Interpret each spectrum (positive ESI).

MsmsSpectrum(id=1, precursorCharge="1+", parentMz=130.0863, mz=[84.0445, 84.0809, 85.0842, 130.0863], relInt=[0.381, 1.000, 0.035, 0.368], ann=["C4H6NO+ loss of C2H6O", "C5H10N+ loss of CH2O2", "", "C6H12NO2+ (precursor)"])
-> Tentatively Pipecolic acid, O=C(O)C1CCCCN1 (C6H11NO2, [M+H]+). Class: Carboxylic acids and derivatives. Retention 0.2 min.
Ranked candidates for C6H11NO2 [M+H]+: Pipecolic acid, O=C(O)C1CCCCN1, p=0.70; not listed, p=0.30

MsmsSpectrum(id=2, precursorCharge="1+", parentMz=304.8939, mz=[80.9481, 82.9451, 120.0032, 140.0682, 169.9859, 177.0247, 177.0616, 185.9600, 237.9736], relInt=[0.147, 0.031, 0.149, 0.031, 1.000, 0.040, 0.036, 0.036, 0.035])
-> Likely inorganic or metal-containing ion. Retention 0.2 min.

MsmsSpectrum(id=3, precursorCharge="1+", parentMz=296.0655, mz=[80.9481, 86.0966, 104.1070, 120.0032, 140.0682, 166.0840, 169.9859, 180.0995, 236.9925, 296.0657], relInt=[0.078, 0.169, 1.000, 0.052, 0.206, 0.107, 0.344, 0.486, 0.280, 0.239], ann=["", "C5H12N+", "C5H14NO+ choline", "", "", "", "", "", "C5H11KO6P+ loss of C3H9N", "C8H20KNO6P+ (precursor)"])
-> [M+K]+ of C8H20NO6P, probably Glycero-3-phosphocholine, C[N+](C)(C)CCOP(=O)([O-])OCC(O)CO. Class: Glycerophospholipids. A better scan would help confirm this. Retention 0.3 min.
Ranked candidates for C8H20NO6P [M+K]+: Glycero-3-phosphocholine, C[N+](C)(C)CCOP(=O)([O-])OCC(O)CO, p=0.89; not listed, p=0.11

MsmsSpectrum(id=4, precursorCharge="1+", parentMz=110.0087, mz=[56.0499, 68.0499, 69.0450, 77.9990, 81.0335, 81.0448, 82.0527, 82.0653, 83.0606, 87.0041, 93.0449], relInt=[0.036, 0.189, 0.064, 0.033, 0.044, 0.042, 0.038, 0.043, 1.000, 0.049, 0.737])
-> Probably not a sample metabolite as such: magnesium adduct ion, MgC3H4NO2+. A better scan would help confirm this. Retention 0.2 min.

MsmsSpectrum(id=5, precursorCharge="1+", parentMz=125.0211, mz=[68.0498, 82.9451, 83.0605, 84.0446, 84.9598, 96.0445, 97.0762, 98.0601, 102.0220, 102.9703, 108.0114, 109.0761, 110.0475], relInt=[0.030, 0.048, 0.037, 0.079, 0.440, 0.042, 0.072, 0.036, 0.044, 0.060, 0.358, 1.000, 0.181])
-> Composition C4H6NaO3+; not identified further. Possibly formed in the source. Much of the strong signal is not assigned to this ion. Retention 0.3 min.

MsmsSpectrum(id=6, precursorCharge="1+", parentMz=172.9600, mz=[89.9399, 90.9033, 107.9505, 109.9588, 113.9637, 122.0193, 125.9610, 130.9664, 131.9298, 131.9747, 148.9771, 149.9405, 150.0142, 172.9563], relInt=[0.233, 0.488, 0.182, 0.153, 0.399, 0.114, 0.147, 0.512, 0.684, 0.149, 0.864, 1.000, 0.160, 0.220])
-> Likely inorganic or metal-containing ion. Retention 0.2 min.

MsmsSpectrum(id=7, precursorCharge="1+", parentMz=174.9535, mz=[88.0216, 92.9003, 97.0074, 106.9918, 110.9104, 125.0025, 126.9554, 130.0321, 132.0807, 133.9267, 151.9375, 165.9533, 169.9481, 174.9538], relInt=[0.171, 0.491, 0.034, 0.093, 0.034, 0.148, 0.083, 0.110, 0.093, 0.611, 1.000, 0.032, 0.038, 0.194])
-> Likely inorganic or metal-containing ion. Retention 0.1 min.

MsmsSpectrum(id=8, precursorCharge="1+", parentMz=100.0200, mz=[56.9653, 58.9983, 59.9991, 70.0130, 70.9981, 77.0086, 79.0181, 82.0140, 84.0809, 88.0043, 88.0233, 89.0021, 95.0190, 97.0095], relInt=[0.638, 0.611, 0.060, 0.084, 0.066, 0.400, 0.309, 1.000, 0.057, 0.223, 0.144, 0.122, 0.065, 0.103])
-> No formula scored well. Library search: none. Retention 0.2 min.

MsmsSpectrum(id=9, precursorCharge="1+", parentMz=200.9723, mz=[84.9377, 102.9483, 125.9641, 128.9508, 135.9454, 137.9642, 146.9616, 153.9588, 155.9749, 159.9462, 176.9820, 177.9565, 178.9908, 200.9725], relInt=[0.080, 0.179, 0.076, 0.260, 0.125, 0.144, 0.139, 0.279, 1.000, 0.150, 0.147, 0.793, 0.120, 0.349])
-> Likely inorganic or metal-containing ion. Retention 0.1 min.

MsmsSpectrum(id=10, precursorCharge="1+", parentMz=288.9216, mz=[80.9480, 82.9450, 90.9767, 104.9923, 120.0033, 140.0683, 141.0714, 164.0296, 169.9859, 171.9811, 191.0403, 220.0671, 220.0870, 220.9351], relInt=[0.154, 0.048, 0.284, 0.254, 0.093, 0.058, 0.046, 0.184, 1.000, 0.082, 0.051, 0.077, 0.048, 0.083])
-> Likely inorganic or metal-containing ion. A better scan would help confirm this. Retention 0.2 min.

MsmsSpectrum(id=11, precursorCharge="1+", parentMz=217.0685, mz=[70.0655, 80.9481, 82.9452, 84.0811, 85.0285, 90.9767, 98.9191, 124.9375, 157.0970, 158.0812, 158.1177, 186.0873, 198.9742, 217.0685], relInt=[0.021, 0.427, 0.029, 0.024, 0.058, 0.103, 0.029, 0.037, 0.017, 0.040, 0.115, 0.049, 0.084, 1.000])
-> Likely inorganic or metal-containing ion. A better scan would help confirm this. Retention 0.3 min.

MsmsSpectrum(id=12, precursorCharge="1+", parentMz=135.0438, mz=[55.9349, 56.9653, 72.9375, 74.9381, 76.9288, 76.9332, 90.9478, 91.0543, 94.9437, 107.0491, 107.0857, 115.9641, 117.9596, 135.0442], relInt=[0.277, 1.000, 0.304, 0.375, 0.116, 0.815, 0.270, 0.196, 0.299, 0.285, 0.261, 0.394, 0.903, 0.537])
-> Best ion formula, uncertain: C8H7O2+. A better scan would help confirm this. Much of the strong signal is not assigned to this ion. Retention 0.2 min.

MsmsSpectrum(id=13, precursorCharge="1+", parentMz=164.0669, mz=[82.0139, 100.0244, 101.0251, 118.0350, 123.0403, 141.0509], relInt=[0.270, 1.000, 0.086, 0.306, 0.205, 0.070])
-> Probably not a sample metabolite as such: magnesium adduct ion, MgC6H10N3O+. Retention 0.2 min.

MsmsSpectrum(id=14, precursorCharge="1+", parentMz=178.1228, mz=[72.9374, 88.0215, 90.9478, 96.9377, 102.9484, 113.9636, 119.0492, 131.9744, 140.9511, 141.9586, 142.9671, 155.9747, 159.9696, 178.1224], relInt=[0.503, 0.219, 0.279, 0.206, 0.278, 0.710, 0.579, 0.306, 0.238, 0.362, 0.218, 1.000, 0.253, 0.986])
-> Composition C11H16NO+; not identified further. Much of the strong signal is not assigned to this ion. Retention 0.1 min.

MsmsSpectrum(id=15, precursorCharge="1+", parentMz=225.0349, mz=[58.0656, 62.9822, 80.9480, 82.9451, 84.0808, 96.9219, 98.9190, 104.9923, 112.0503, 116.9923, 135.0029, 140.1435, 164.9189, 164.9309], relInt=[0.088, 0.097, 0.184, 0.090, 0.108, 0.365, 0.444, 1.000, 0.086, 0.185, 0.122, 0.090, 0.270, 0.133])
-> Likely inorganic or metal-containing ion. A better scan would help confirm this. Retention 0.3 min.

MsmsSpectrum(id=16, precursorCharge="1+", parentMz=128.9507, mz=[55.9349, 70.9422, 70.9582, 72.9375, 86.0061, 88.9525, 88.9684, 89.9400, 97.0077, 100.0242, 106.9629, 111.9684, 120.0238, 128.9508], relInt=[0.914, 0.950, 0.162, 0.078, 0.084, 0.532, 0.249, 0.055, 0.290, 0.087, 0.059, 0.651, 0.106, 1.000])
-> Likely inorganic or metal-containing ion. Retention 0.2 min.

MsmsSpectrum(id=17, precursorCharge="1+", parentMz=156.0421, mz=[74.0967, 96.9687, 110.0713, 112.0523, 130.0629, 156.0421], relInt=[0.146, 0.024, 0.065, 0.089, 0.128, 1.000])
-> Precursor loses CO2 to 112.0523, C3H9N to 96.9687. No formula scored well. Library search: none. Retention 0.2 min.

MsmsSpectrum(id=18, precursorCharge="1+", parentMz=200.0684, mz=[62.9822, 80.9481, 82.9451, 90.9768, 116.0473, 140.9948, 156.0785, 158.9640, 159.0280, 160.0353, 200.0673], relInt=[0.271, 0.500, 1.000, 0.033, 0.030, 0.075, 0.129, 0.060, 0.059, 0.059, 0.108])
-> Composition C7H15KNO3+; not identified further. This ion alone may not settle the call. Much of the strong signal is not assigned to this ion. Retention 0.3 min.

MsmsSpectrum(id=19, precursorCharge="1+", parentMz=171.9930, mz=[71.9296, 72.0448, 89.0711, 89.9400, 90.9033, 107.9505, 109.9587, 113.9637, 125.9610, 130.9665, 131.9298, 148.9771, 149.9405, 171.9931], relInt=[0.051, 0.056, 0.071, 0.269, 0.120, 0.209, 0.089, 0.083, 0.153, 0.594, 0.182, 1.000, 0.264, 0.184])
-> Likely inorganic or metal-containing ion. Retention 0.1 min.

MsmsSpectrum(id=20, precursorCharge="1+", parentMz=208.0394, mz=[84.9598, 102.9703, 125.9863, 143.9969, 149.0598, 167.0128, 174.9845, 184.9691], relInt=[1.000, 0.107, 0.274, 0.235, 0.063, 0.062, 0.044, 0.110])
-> Probably not a sample metabolite as such: calcium adduct ion, CaC7H10N3O2+. Retention 0.2 min.

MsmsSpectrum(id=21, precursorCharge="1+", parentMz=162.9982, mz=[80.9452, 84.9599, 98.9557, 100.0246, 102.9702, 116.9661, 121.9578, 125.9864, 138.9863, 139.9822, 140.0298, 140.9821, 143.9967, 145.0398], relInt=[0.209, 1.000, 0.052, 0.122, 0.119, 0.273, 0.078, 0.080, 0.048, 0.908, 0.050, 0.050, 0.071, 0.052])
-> Likely inorganic or metal-containing ion. A better scan would help confirm this. Retention 0.1 min.

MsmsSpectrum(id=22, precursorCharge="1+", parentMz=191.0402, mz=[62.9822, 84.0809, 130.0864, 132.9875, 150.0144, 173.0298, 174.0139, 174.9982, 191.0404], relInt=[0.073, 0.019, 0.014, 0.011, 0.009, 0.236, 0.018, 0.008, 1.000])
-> Precursor loses H2O to 173.0298. No formula scored well. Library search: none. Retention 0.3 min.

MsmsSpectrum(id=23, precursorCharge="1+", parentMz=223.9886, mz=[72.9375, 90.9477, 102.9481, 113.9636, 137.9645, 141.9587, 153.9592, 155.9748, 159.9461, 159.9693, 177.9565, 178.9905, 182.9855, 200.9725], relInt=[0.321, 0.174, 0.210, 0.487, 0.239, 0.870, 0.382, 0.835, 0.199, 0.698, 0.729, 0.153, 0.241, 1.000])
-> Likely inorganic or metal-containing ion. Retention 0.1 min.

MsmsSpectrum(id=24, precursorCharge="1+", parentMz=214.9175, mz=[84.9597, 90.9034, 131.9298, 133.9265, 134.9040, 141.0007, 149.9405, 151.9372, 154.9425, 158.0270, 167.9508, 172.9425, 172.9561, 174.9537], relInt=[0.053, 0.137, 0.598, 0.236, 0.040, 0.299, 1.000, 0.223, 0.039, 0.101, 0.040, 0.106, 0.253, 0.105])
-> Likely inorganic or metal-containing ion. Retention 0.1 min.

MsmsSpectrum(id=25, precursorCharge="1+", parentMz=184.0945, mz=[125.0210, 166.0840, 184.0944], relInt=[1.000, 0.050, 0.198], ann=["C4H6NaO3+ loss of C3H9N", "C7H13NNaO2+ loss of H2O", "C7H15NNaO3+ (precursor)"])
-> Composition C7H15NNaO3+; not identified further. A better scan would help confirm this. Retention 0.3 min.
Ranked candidates for C7H16NO3 [M+Na]+: Carnitine, C[N+](C)(C)CC(O)CC(=O)O, p=0.36; not listed, p=0.64

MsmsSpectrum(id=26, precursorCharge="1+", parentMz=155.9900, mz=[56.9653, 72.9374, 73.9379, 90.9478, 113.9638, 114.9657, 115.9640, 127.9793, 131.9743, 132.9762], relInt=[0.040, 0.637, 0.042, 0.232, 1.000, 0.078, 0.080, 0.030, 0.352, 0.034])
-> Likely inorganic or metal-containing ion. Retention 0.1 min.

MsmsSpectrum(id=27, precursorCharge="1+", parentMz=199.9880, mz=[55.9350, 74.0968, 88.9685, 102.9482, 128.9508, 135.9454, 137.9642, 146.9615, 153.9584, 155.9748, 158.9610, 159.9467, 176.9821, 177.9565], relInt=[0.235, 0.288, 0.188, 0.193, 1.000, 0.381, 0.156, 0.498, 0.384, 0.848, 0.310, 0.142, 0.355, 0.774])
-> Likely inorganic or metal-containing ion. Retention 0.1 min.

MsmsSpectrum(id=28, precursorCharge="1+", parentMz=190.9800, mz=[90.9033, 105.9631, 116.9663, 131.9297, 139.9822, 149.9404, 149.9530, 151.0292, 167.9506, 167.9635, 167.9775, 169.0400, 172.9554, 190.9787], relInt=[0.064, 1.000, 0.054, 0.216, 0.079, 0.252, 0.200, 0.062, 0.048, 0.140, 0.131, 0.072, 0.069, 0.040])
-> Likely inorganic or metal-containing ion. Retention 0.1 min.

MsmsSpectrum(id=29, precursorCharge="1+", parentMz=194.1176, mz=[58.0656, 107.0493, 108.9611, 109.9588, 111.9684, 129.9789, 135.0441, 136.0477, 138.0660, 141.9702, 153.0271, 170.9735, 171.0377, 194.1177], relInt=[0.197, 0.028, 0.023, 0.090, 0.091, 0.023, 0.575, 0.031, 0.021, 0.026, 0.030, 0.021, 0.049, 1.000], ann=["C3H8N+", "C7H7O+ loss of C4H9NO", "", "", "", "", "C8H7O2+ loss of C3H9N", "", "", "", "", "", "", "C11H16NO2+ (precursor)"])
-> Ion C11H16NO2+, likely [M+H]+ of C11H15NO2; structure open. A better scan would help confirm this. Retention 0.1 min.

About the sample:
Species: Mus musculus
MS platform: Q Exactive
Preparation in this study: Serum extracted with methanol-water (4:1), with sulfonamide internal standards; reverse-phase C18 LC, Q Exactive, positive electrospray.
Strain: C57BL/6N
Method: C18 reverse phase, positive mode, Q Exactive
Treatment: sleep deprivation
Material: serum
Extract: methanol-water (4:1)
Data set: ONR Primary - plasma
